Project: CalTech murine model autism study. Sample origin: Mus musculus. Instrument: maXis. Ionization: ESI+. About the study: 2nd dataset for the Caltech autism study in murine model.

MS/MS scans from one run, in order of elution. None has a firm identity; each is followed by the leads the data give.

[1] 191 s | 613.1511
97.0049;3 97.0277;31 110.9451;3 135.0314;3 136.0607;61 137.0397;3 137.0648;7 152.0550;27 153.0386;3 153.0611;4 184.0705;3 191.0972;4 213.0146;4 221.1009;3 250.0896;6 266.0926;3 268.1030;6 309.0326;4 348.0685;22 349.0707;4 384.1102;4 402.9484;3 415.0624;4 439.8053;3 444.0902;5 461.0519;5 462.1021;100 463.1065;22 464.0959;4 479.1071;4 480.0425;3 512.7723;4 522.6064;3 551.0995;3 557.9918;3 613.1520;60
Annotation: Small ions: 136.0607 C5H6N5+, 97.0277 C5H5O2+. No formula scored well. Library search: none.

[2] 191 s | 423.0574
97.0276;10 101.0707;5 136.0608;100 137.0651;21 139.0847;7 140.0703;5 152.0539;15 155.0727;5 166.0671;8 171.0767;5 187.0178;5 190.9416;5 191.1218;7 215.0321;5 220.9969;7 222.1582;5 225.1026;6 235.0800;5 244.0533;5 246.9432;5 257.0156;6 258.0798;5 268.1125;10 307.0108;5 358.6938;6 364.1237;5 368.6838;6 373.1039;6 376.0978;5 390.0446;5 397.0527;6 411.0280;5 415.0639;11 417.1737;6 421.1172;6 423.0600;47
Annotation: Small ions: 136.0608 C5H6N5+, 101.0707 C4H9N2O+, 97.0276 C5H5O2+. No formula scored well. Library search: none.

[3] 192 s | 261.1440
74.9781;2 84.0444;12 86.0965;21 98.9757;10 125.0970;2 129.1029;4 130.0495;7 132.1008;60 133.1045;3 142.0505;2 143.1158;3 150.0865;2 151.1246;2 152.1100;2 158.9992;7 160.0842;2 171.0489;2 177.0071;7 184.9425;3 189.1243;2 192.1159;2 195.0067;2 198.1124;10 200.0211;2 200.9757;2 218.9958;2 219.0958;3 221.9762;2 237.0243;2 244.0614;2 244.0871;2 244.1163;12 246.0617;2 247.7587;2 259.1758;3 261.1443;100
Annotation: [M+H]+ of C11H20N2O5; a weak lead is gamma-Glutamylleucine, CC(C)CC(NC(=O)CCC(N)C(=O)O)C(=O)O or something close to it. (p = 0.58).
Structure candidates for C11H20N2O5 [M+H]+, most likely first: 0.45 gamma-Glutamylleucine, CC(C)CC(NC(=O)CCC(N)C(=O)O)C(=O)O | 0.20 gamma-Glu-Ile, CCC(C)C(NC(=O)CCC(N)C(=O)O)C(=O)O | 0.04 2-[[(4S)-4-amino-4-carboxybutanoyl]amino]hexanoic acid, CCCCC(NC(=O)CCC(N)C(=O)O)C(=O)O | 0.31 none of these
Peak assignments: 84.0444: C4H6NO+ | 86.0965: C5H12N+ | 130.0495: C5H8NO3+ | 132.1008: C6H14NO2+ | 219.0958: C8H15N2O5+ | 244.1163: C11H18NO5+ | 261.1443: precursor

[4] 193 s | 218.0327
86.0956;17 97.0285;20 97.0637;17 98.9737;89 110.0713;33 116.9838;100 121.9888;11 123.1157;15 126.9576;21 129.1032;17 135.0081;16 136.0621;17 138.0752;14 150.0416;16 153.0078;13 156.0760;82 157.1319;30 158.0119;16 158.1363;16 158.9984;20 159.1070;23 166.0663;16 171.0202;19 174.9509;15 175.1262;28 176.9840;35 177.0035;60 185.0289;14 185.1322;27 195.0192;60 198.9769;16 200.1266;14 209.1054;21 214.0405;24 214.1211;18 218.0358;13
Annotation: Precursor loses C2H4O2 to 158.0119, SO3 to 138.0752. Small ions: 97.0285 C5H5O2+. No formula scored well. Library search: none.

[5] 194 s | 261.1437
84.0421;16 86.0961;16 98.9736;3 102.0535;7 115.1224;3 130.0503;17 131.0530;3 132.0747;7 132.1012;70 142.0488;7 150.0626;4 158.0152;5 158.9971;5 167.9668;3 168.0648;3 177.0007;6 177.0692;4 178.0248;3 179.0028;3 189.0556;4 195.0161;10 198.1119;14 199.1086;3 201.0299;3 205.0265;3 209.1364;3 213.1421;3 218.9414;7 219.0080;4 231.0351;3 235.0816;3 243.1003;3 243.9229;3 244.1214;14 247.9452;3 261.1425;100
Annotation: [M+H]+ of C11H20N2O5; a weak lead is gamma-Glutamylleucine, CC(C)CC(NC(=O)CCC(N)C(=O)O)C(=O)O or something close to it. Class: Carboxylic acids and derivatives. (p = 0.58).
Structure candidates for C11H20N2O5 [M+H]+, most likely first: 0.34 gamma-Glutamylleucine, CC(C)CC(NC(=O)CCC(N)C(=O)O)C(=O)O | 0.23 gamma-Glu-Ile, CCC(C)C(NC(=O)CCC(N)C(=O)O)C(=O)O | 0.09 2-[[(4S)-4-amino-4-carboxybutanoyl]amino]hexanoic acid, CCCCC(NC(=O)CCC(N)C(=O)O)C(=O)O | 0.04 Glu-Leu, CC(C)CC(NC(=O)C(N)CCC(=O)O)C(=O)O | 0.30 none of these
Peak assignments: 86.0961: C5H12N+ | 102.0535: C4H8NO2+ | 115.1224: C6H15N2+ | 132.1012: C6H14NO2+ | 142.0488: C6H8NO3+ | 168.0648: C8H10NO3+ | 198.1119: C10H16NO3+ | 261.1425: precursor

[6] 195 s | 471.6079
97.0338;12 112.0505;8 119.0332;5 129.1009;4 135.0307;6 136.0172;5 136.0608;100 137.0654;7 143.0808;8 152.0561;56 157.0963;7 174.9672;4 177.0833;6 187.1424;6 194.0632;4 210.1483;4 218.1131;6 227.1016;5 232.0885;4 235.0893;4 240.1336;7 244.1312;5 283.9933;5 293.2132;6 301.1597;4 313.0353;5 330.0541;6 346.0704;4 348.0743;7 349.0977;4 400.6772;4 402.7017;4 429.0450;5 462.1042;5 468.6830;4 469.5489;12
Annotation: Small ions: 157.0963 C7H13N2O2+, 143.0808 C6H11N2O2+, 136.0608 C5H6N5+, 119.0332 C4H7O4+. No formula scored well. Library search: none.

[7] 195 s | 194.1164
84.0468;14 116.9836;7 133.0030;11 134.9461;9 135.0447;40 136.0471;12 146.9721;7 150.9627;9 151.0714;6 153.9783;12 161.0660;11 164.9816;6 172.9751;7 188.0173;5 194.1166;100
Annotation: Best ion formula, uncertain: C11H16NO2+. This scan alone may not settle the call.

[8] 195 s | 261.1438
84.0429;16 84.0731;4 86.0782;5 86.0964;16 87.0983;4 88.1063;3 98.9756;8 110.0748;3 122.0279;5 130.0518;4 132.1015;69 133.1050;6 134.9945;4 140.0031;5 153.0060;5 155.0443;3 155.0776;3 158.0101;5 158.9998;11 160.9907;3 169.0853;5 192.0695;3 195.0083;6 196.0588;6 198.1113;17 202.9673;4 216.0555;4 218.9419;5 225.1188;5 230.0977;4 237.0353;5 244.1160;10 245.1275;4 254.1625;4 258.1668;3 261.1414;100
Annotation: [M+H]+ of C11H20N2O5; a weak lead is gamma-Glutamylleucine, CC(C)CC(NC(=O)CCC(N)C(=O)O)C(=O)O or something close to it. (p = 0.58).
Structure candidates for C11H20N2O5 [M+H]+, most likely first: 0.34 gamma-Glutamylleucine, CC(C)CC(NC(=O)CCC(N)C(=O)O)C(=O)O | 0.29 gamma-Glu-Ile, CCC(C)C(NC(=O)CCC(N)C(=O)O)C(=O)O | 0.06 2-[[(4S)-4-amino-4-carboxybutanoyl]amino]hexanoic acid, CCCCC(NC(=O)CCC(N)C(=O)O)C(=O)O | 0.31 none of these
Peak assignments: 84.0429: C4H6NO+ | 86.0964: C5H12N+ | 132.1015: C6H14NO2+ | 169.0853: C9H13O3+ | 198.1113: C10H16NO3+ | 244.1160: C11H18NO5+ | 261.1414: precursor
